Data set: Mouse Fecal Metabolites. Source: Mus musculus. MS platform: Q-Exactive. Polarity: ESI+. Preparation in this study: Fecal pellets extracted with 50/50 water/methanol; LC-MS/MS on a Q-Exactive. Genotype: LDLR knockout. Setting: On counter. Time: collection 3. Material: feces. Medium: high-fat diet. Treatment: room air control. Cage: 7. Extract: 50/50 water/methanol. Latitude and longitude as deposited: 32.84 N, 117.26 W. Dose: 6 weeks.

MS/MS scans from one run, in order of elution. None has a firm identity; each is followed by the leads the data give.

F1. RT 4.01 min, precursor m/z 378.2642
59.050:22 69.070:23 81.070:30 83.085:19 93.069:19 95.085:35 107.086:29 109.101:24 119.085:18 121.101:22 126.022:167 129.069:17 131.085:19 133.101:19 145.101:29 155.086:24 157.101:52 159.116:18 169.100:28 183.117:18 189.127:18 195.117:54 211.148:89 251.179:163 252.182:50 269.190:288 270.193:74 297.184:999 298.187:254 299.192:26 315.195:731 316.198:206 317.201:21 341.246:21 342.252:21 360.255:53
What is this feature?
Ion C22H36NO4+, likely [M+NH4]+ of C22H32O4; structure open.

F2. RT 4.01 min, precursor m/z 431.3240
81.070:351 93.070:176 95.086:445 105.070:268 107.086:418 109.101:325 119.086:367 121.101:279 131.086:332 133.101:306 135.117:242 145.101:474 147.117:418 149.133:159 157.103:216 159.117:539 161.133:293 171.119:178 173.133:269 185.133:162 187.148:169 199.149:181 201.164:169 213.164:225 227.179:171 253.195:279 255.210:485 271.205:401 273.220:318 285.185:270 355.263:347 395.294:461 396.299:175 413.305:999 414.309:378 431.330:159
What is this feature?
Ion formula probably C26H43N2O3+. Another ion of the same compound would help confirm this.

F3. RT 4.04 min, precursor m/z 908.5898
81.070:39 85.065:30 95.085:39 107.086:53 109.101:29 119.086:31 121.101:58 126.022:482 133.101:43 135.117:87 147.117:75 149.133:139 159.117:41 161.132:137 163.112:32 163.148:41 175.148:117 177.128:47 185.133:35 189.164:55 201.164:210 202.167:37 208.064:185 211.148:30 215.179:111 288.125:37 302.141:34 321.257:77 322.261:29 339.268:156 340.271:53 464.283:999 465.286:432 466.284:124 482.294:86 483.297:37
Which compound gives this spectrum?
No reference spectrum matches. Formula: undetermined. Fragments with one fitting formula: 161.132 C12H17+, 149.133 C11H17+, 147.117 C11H15+, 135.117 C10H15+, 121.101 C9H13+, 107.086 C8H11+.

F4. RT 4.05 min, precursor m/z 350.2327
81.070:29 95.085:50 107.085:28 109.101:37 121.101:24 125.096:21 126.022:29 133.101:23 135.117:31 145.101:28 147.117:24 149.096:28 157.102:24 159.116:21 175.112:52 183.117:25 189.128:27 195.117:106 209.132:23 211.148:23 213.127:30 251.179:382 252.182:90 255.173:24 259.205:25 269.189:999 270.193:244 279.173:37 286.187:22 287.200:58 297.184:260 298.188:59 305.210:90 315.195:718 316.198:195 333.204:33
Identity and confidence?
[M+NH4]+ of C20H28O4; a weak lead is CC(C)(O)c1ccc2c(c1)C(O)CC1C(C)(C(=O)O)CCCC21C or something close to it.
Structure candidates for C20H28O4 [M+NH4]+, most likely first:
- CC(C)(O)c1ccc2c(c1)C(O)CC1C(C)(C(=O)O)CCCC21C, p=0.28
- CC(CO)c1ccc2c(c1)C(O)CC1C(C)(C(=O)O)CCCC21C, p=0.12
- 1beta,7beta-Dihydroxydehydroabietic acid, CC(C)c1ccc2c(c1)C(O)CC1C(C)(C(=O)O)CCC(O)C21C, p=0.05
- CC(C)(O)c1ccc2c(c1)CCC1C(C)(C(=O)O)CCC(O)C21C, p=0.03
- CC(O)(CO)c1ccc2c(c1)CCC1C(C)(C(=O)O)CCCC21C, p=0.03
- other, p=0.49

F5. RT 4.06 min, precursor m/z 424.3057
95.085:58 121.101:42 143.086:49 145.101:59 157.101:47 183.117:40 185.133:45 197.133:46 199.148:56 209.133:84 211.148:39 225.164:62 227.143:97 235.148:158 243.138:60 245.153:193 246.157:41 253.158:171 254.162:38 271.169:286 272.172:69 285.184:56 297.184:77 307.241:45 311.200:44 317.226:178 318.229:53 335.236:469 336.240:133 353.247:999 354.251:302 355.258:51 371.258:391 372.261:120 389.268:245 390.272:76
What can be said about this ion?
[M+NH4]+ of C24H38O5; best candidate, uncertain: 7-Ketodeoxycholic acid, CC(CCC(=O)O)C1CCC2C3C(=O)CC4CC(O)CCC4(C)C3CC(O)C12C.
Structure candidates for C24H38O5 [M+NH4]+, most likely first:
- 7-Ketodeoxycholic acid, CC(CCC(=O)O)C1CCC2C3C(=O)CC4CC(O)CCC4(C)C3CC(O)C12C, p=0.67
- other, p=0.33

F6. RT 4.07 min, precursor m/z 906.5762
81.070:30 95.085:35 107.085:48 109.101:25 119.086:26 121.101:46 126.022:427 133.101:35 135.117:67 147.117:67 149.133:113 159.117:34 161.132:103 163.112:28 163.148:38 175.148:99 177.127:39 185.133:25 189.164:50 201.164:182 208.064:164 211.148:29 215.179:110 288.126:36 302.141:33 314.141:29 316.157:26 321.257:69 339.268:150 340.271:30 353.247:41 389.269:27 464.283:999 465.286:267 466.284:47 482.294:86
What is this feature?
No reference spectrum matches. Formula: undetermined. Fragments with one fitting formula: 161.132 C12H17+, 149.133 C11H17+, 147.117 C11H15+, 135.117 C10H15+.

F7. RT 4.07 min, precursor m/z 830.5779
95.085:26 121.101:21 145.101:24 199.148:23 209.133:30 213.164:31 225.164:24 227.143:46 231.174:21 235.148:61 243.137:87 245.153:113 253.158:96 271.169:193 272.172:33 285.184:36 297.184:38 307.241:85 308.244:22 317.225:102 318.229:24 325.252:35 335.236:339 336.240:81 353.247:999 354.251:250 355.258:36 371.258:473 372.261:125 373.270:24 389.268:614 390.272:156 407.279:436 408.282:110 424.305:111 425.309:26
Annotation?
Likely 3-alpha-7-beta-12-keto, CC(CCC(=O)O)C1CCC2C3C(O)CC4CC(O)CCC4(C)C3CC(=O)C12C or a close isomer (C24H38O5, [2M+NH4]+). Likely class: Steroids and steroid derivatives. Another ion of the same compound would help confirm this.

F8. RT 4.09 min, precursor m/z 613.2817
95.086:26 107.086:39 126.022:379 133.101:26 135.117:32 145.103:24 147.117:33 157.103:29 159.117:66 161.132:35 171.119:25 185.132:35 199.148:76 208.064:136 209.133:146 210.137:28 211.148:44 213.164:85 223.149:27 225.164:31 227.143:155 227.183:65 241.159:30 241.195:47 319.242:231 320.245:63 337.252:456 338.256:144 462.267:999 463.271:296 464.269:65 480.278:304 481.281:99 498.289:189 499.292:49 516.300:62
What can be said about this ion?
[M+NH4]+ of C26H45NO10S2; a weak lead is 3-Sulfocholyltaurine, CC(CCC(=O)NCCS(=O)(=O)O)C1CCC2C3C(O)CC4CC(OS(=O)(=O)O)CCC4(C)C3CC(O)C12C or something close to it. Likely class: Steroids and steroid derivatives.
Structure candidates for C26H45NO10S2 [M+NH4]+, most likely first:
- 3-Sulfocholyltaurine, CC(CCC(=O)NCCS(=O)(=O)O)C1CCC2C3C(O)CC4CC(OS(=O)(=O)O)CCC4(C)C3CC(O)C12C, p=0.28
- CC(CCC(=O)NCCS(=O)(=O)O)C1CCC2C3C(OS(=O)(=O)O)CC4CC(O)CCC4(C)C3CC(O)C12C, p=0.14
- CC(CCC(=O)NCCS(=O)(=O)O)C1CCC2C3C(O)CC4CC(O)CCC4(C)C3CC(OS(=O)(=O)O)C12C (in silico), p=0.03
- other, p=0.55

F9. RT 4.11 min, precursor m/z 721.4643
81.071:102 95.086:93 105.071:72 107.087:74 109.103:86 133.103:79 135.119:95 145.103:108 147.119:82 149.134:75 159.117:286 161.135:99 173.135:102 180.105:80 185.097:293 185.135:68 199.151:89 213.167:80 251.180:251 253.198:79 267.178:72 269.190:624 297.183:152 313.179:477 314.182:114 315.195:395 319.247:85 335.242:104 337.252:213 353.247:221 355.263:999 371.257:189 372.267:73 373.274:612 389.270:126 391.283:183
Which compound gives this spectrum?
Ion formula probably C44H65O8+. Another ion of the same compound would help confirm this.

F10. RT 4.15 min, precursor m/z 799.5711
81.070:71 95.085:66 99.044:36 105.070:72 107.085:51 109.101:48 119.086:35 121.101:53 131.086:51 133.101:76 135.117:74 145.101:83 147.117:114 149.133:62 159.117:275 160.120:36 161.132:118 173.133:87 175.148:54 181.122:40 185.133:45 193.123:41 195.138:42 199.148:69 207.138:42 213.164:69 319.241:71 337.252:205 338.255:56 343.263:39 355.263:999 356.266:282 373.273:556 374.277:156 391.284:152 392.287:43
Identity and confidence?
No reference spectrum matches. Formula: undetermined. Fragments with one fitting formula: 173.133 C13H17+, 161.132 C12H17+, 159.117 C12H15+, 147.117 C11H15+, 145.101 C11H13+, 135.117 C10H15+, 133.101 C10H13+, 105.070 C8H9+.

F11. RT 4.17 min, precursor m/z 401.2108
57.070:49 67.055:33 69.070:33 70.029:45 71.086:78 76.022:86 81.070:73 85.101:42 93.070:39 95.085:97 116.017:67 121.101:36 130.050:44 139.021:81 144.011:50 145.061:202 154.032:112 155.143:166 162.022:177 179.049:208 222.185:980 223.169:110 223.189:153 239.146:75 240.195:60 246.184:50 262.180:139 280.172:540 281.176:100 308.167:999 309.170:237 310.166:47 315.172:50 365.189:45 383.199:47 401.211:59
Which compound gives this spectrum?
Ion C19H33N2O5S+, likely [M+H]+ of C19H32N2O5S; structure open. Likely class: Carboxylic acids and derivatives.

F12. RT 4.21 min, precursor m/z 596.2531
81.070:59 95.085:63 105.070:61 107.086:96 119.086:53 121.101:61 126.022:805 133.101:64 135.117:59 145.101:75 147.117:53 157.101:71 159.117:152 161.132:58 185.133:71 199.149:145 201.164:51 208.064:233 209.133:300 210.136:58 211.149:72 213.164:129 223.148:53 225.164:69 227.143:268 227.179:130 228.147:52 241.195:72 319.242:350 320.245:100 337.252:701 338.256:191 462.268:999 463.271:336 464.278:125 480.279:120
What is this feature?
[M+H]+ of C26H45NO10S2; a weak lead is 3-Sulfocholyltaurine, CC(CCC(=O)NCCS(=O)(=O)O)C1CCC2C3C(O)CC4CC(OS(=O)(=O)O)CCC4(C)C3CC(O)C12C or something close to it.
Structure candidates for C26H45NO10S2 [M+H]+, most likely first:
- 3-Sulfocholyltaurine, CC(CCC(=O)NCCS(=O)(=O)O)C1CCC2C3C(O)CC4CC(OS(=O)(=O)O)CCC4(C)C3CC(O)C12C, p=0.40
- CC(CCC(=O)NCCS(=O)(=O)O)C1CCC2C3C(OS(=O)(=O)O)CC4CC(O)CCC4(C)C3CC(O)C12C, p=0.13
- CC(CCC(=O)NCCS(=O)(=O)O)C1CCC2C3C(OS(=O)(=O)O)C(O)C4CC(O)CCC4(C)C3CCC12C, p=0.06
- other, p=0.41

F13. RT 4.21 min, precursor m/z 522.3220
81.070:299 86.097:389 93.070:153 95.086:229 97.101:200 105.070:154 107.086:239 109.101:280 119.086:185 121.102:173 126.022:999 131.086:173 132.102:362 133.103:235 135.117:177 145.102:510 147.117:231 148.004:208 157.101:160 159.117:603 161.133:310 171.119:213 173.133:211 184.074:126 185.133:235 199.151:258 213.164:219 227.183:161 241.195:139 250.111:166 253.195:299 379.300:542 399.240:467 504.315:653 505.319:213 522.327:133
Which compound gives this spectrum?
Ion formula probably C29H48NO5S+.

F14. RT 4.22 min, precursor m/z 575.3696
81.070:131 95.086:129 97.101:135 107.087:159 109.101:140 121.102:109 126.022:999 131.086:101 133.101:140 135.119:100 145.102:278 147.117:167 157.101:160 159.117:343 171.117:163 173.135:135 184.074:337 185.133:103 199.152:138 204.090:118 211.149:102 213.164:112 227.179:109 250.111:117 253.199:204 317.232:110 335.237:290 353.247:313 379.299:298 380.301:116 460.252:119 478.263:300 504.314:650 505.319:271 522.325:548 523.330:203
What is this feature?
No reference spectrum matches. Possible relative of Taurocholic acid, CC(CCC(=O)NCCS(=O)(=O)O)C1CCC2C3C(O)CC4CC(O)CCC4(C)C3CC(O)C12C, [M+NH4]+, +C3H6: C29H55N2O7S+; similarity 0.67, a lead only. Formula: undetermined. Fragments with one fitting formula: 171.117 C13H15+, 159.117 C12H15+, 157.101 C12H13+, 147.117 C11H15+, 145.102 C11H13+, 133.101 C10H13+, 109.101 C8H13+, 97.101 C7H13+.

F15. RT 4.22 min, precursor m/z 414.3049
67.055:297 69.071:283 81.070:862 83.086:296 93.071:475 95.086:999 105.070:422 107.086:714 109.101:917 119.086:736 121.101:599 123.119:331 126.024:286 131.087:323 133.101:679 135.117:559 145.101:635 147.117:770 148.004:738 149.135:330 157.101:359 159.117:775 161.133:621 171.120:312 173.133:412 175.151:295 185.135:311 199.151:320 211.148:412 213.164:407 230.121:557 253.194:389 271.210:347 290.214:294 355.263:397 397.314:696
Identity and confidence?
Ion formula probably C27H41O3+. The selected precursor is its M+1 isotope peak.

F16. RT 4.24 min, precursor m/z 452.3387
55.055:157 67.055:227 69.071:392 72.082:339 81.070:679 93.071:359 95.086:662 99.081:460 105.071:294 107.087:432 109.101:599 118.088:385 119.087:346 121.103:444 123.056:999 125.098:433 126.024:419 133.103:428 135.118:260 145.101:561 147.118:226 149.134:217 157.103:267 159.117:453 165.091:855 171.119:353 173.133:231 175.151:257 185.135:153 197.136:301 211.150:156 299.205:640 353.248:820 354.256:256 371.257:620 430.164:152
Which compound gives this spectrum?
Composition C26H46NO5+; not identified further. Likely class: Steroids and steroid derivatives.
